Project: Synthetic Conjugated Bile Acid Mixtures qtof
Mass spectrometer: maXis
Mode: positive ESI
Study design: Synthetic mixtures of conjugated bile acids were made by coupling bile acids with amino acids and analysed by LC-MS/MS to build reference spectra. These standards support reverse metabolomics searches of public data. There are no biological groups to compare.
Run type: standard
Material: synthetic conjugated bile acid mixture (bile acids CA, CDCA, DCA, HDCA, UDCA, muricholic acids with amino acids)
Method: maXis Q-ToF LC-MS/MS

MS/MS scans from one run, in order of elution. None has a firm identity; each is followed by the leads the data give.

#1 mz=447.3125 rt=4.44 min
{93.069[21%][C7H9+] 105.071[22%][C8H9+] 121.102[26%][C9H13+] 123.081[35%][C8H11O+] 129.054[22%][C6H9O3+] 131.086[25%][C10H11+] 133.102[44%][C10H13+] 137.096[24%][C9H13O+] 147.120[40%][C11H15+] 149.134[32%][C11H17+] 159.120[63%] 160.121[26%] 161.136[36%] 163.114[31%][C11H15O+] 171.118[18%][C13H15+] 173.133[32%][C13H17+] 176.118[21%] 177.132[30%] 185.130[23%] 187.148[21%][C14H19+] 189.135[18%] 197.133[22%][C15H17+] 199.149[25%][C15H19+] 211.151[43%][C16H19+] 223.148[19%][C17H19+] 227.148[23%] 227.182[24%][C17H23+] 229.157[20%] 241.168[20%] 309.258[26%][C23H33+ (loss of C4H10O5)] 319.244[57%][C24H31+ (loss of C3H12O5)] 337.257[100%][C24H33O+ (loss of C3H10O4)] 338.261[51%] 355.266[37%][C24H35O2+ (loss of C3H8O3)] 429.299[88%][C27H41O4+ (loss of H2O)] 430.303[41%]}
Result: Ion formula probably C27H43O5+. Confidence 0.74.
Chance of each structure for C27H42O5 [M+H]+: COC(=O)CCC(C)C1CCC2C3CC(=O)C4CC(OC(C)=O)CCC4(C)C3CCC12C (8%); COC(=O)CCC(C)C1CCC2C3CCC4CC(OC(C)=O)CCC4(C)C3CC(=O)C12C (4%); not listed (88%)

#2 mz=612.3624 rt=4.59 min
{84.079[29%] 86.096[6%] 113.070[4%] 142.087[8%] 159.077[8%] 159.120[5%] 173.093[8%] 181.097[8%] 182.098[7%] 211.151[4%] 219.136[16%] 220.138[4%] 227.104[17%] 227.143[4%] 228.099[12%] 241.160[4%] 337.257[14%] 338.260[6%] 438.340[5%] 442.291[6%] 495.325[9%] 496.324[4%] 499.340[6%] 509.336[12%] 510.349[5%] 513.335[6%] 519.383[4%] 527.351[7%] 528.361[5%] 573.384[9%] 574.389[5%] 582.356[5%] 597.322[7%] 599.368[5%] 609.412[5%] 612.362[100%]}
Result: Losses from the precursor: CH2O to 582.356. Fragments with one fitting formula: 86.096 C5H12N+.

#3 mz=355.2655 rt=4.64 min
{95.085[19%][C7H11+] 105.069[27%][C8H9+] 107.086[16%][C8H11+] 109.099[12%] 119.085[46%][C9H11+] 121.101[32%][C9H13+] 127.075[12%][C7H11O2+] 131.086[18%][C10H11+] 133.104[14%][C10H13+] 135.117[24%][C10H15+] 145.103[34%][C11H13+] 147.118[19%][C11H15+] 159.118[65%][C12H15+ (loss of C12H20O2)] 161.134[28%][C12H17+ (loss of C12H18O2)] 163.151[11%][C12H19+ (loss of C12H16O2)] 167.106[11%] 171.118[30%][C13H15+ (loss of C11H20O2)] 173.132[21%] 175.153[13%] 185.135[15%][C14H17+ (loss of C10H18O2)] 189.130[12%][C13H17O+ (loss of C11H18O)] 193.124[16%][C12H17O2+ (loss of C12H18)] 197.137[12%] 199.152[52%] 201.166[18%][C15H21+ (loss of C9H14O2)] 207.144[18%] 211.150[11%][C16H19+ (loss of C8H16O2)] 213.167[29%][C16H21+ (loss of C8H14O2)] 215.181[24%][C16H23+ (loss of C8H12O2)] 227.181[17%][C17H23+ (loss of C7H12O2)] 229.198[12%][C17H25+ (loss of C7H10O2)] 240.186[14%] 241.196[15%][C18H25+ (loss of C6H10O2)] 254.209[20%] 337.254[28%][C24H33O+ (loss of H2O)] 355.266[100%][C24H35O2+ (precursor)]}
Result: Ion formula probably C24H35O2+. Confidence 0.84.

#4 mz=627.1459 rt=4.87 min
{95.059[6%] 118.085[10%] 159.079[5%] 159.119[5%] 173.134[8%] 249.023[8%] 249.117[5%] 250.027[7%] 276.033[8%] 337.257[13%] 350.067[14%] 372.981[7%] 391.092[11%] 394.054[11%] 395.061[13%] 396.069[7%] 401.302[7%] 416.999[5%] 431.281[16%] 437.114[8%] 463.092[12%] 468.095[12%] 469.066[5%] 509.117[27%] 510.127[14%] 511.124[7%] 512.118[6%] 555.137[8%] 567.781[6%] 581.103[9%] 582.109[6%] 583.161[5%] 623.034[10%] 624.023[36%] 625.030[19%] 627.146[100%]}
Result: Losses from the precursor: CO2 to 583.161, C2H6O to 581.103. Fragments with one fitting formula: 118.085 C5H12NO2+.

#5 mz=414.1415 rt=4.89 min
{106.064[13%] 107.049[15%][C7H7O+] 109.028[6%][C6H5O2+] 117.070[16%][C9H9+] 120.079[9%] 132.045[7%][C8H6NO+] 134.062[16%][C8H8NO+] 135.045[41%][C8H7O2+] 136.046[7%] 137.063[13%] 145.068[7%] 151.065[11%] 152.073[27%][C8H10NO2+] 153.069[6%] 160.040[18%][C9H6NO2+] 162.060[9%] 162.091[7%][C10H12NO+] 163.041[13%][C9H7O3+] 163.080[11%] 178.052[100%][C9H8NO3+] 179.056[29%] 179.094[13%][C7H15O5+] 180.105[22%][C10H14NO2+] 188.072[7%][C11H10NO2+] 191.073[10%][C11H11O3+] 192.100[7%] 196.062[10%][C9H10NO4+] 204.032[7%][C10H6NO4+] 206.085[21%][C11H12NO3+] 224.061[26%] 224.093[31%][C11H14NO4+ (loss of C7H10O6)] 225.096[11%] 250.071[6%] 252.094[6%] 252.126[26%][C13H18NO4+ (loss of C5H6O6)] 296.117[16%][C14H18NO6+ (loss of C4H6O4)]}
Result: Ion formula probably C18H24NO10+. Confidence 0.60.

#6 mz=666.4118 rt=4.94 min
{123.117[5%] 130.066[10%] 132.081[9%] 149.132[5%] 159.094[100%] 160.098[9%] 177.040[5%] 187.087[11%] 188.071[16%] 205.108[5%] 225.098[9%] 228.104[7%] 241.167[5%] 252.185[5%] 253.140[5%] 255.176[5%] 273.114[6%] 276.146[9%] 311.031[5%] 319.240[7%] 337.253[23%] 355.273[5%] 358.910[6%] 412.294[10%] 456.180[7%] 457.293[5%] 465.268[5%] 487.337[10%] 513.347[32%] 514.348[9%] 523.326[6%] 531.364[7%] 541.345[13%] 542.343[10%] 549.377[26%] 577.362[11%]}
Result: Candidate ion formulas, none certain: C36H61NO8P+, score 0.12.

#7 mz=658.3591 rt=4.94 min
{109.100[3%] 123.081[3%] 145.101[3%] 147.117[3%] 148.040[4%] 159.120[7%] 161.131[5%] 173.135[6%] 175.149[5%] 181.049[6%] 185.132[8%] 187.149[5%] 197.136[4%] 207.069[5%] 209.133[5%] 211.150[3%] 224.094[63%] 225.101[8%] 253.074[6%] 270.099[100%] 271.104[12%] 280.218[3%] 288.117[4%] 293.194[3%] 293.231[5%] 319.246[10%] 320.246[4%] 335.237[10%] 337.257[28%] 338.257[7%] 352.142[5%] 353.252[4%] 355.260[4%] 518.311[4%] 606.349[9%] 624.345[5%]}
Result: Candidate ion formulas, none certain: C36H52NO10+, score 0.23.

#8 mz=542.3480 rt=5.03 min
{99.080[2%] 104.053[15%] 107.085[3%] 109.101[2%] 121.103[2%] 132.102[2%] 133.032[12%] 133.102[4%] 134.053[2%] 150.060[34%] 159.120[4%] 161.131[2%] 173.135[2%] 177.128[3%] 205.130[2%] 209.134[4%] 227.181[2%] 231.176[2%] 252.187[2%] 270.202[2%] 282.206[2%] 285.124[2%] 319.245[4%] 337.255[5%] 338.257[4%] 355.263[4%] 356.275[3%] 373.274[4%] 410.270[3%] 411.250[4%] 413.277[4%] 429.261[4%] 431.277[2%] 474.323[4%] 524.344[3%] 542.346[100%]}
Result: Fragments with one fitting formula: 121.103 C9H13+. Candidate ion formulas, none certain: C29H52NO6S+, score 0.13.

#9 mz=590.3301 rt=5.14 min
{120.081[7%][C8H10N+] 130.066[7%][C9H8N+] 144.082[5%][C10H10N+] 145.102[5%][C11H13+] 146.058[6%][C7H9NNaO+] 147.120[3%] 159.094[25%] 161.135[4%] 166.090[8%] 173.135[5%][C13H17+] 182.044[9%] 187.094[3%] 188.073[100%][C11H10NO2+] 200.057[11%] 205.100[54%] 211.159[3%] 213.166[3%] 227.142[3%] 255.179[4%][C18H23O+] 261.184[3%] 270.203[3%] 319.244[6%] 327.269[3%] 337.254[24%] 355.266[5%] 413.273[8%] 414.271[3%] 431.281[13%] 472.301[11%][C26H43NNaO5+ (loss of C4H6O4)] 473.276[3%] 513.346[5%][C28H49O8+ (loss of C2NNaO)] 541.342[6%][C29H49O9+ (loss of CNNa)] 559.351[5%] 572.314[3%] 578.346[4%] 590.330[92%][C30H49NNaO9+ (precursor)]}
Result: Ion formula probably C30H49NNaO9+. This ion alone may not settle the call. Confidence 0.71.

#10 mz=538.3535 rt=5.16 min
{93.068[2%] 95.083[4%] 105.070[2%] 119.084[3%] 120.081[72%][C8H10N+] 121.085[12%] 132.101[4%] 133.102[3%] 135.118[2%] 145.102[2%] 147.117[5%][C11H15+] 159.117[5%][C12H15+] 161.136[4%] 166.088[100%][C9H12NO2+] 167.091[11%] 173.136[3%] 187.151[2%] 197.131[2%] 199.150[6%][C15H19+] 201.168[3%] 209.136[5%][C16H17+] 211.146[2%] 213.167[2%] 227.148[3%] 229.160[2%] 239.182[3%] 248.132[4%] 309.261[4%][C23H33+] 319.246[9%][C24H31+] 320.243[2%] 337.255[16%][C24H33O+] 338.260[3%] 355.261[5%] 356.272[3%] 502.336[4%] 520.344[9%][C33H46NO4+ (loss of H2O)]}
Result: [M+H]+ of C33H47NO5; best candidate, uncertain: 7-oxophenylalaninolithocholic acid, CC(CCC(=O)NC(Cc1ccccc1)C(=O)O)C1CCC2C3C(=O)CC4CC(O)CCC4(C)C3CCC12C. Likely class: Steroids and steroid derivatives. Confidence 0.63.
Chance of each structure for C33H47NO5 [M+H]+: 7-oxophenylalaninolithocholic acid, CC(CCC(=O)NC(Cc1ccccc1)C(=O)O)C1CCC2C3C(=O)CC4CC(O)CCC4(C)C3CCC12C (63%); not listed (37%)

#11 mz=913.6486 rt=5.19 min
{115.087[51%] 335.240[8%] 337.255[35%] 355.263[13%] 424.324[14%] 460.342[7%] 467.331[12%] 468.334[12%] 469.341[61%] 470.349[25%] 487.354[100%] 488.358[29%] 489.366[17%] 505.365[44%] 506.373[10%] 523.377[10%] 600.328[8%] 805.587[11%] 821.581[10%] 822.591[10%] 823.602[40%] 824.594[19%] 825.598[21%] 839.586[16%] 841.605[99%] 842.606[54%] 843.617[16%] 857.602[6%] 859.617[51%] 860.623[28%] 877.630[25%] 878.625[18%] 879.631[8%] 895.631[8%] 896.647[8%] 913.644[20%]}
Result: Losses from the precursor: 2 H2O to 877.630, 3 H2O to 859.617, C3H9NO2 to 822.591. Fragments with one fitting formula: 115.087 C5H11N2O+.

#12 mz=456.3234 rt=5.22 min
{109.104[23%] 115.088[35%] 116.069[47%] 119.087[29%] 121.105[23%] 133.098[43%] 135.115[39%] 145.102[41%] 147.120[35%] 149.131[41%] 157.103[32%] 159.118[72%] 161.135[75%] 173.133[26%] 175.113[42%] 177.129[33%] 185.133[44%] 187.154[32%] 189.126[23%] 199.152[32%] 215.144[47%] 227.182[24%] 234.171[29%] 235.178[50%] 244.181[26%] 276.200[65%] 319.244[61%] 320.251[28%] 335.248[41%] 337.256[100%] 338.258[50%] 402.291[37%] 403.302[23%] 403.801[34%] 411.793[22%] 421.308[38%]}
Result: Losses from the precursor: 3 H2O to 402.291. Fragments with one fitting formula: 115.088 C5H11N2O+, 109.104 C8H13+.

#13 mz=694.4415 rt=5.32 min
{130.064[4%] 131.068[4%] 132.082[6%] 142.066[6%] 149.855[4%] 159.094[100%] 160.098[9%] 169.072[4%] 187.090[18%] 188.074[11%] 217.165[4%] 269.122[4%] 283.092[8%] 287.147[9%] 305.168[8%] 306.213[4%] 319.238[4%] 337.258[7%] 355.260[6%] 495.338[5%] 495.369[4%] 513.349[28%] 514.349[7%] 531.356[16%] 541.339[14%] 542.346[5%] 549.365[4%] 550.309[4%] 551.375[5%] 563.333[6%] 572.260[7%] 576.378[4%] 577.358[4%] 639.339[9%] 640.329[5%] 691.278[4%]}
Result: Candidate ion formulas, none certain: C38H65NO8P+, score 0.10.

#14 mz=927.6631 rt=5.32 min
{84.079[28%] 148.059[16%] 213.165[13%][C16H21+] 319.268[13%][C21H35O2+] 337.252[34%] 355.261[18%][C19H35N2O4+] 438.339[16%][C29H44NO2+] 439.372[15%][C29H47N2O+] 456.344[26%] 483.356[15%] 484.305[30%] 484.376[16%] 485.309[21%] 501.370[100%][C30H49N2O4+] 502.316[25%] 502.376[22%] 503.328[30%] 519.378[37%][C30H51N2O5+] 520.381[23%][C34H50NO3+] 836.631[15%][C48H86NO10+ (loss of C6H5N)] 837.606[23%][C50H81N2O8+ (loss of C4H10O2)] 837.637[30%] 838.606[15%][C54H80NO6+ (loss of H11NO4)] 853.601[13%][C50H81N2O9+ (loss of C4H10O)] 854.614[21%][C51H84NO9+ (loss of C3H7NO)] 855.623[92%] 856.610[29%] 856.687[13%] 857.625[16%] 873.635[39%][C54H85N2O7+ (loss of 3 H2O)] 874.637[56%] 891.641[68%] 892.657[33%] 909.645[32%] 925.660[36%] 927.669[71%][C54H91N2O10+ (precursor)]}
Result: Ion formula probably C54H91N2O10+. Confidence 0.59.
Chance of each structure for C54H90N2O10 [M+H]+: CC(CCC(=O)NCCCCC(NC(=O)CCC(C)C1CCC2C3C(O)CC4CC(O)CCC4(C)C3CC(O)C12C)C(=O)O)C1CCC2C3C(O)CC4CC(O)CCC4(C)C3CC(O)C12C (34%); not listed (66%)

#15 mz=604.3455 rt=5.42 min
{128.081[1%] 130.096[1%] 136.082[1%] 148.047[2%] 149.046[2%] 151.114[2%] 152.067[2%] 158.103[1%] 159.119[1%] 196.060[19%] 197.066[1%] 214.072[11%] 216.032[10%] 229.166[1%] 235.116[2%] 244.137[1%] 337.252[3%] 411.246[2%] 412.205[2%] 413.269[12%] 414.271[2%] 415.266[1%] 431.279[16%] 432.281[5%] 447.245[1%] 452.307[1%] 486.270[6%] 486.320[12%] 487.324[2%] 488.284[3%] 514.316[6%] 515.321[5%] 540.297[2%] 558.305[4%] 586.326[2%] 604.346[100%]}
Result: Losses from the precursor: C2H6O to 558.305. Candidate ion formulas, none certain: C33H50NO9+, score 0.18.

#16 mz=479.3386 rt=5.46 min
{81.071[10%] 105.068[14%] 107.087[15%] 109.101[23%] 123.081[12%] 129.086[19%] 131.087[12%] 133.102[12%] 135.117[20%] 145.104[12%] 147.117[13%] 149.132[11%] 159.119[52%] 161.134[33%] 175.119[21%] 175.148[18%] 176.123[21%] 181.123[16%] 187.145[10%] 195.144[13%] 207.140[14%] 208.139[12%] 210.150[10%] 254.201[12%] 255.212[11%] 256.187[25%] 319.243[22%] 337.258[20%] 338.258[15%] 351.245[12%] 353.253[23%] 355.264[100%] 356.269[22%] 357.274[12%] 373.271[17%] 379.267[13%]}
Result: Ion formula probably C28H47O6+.
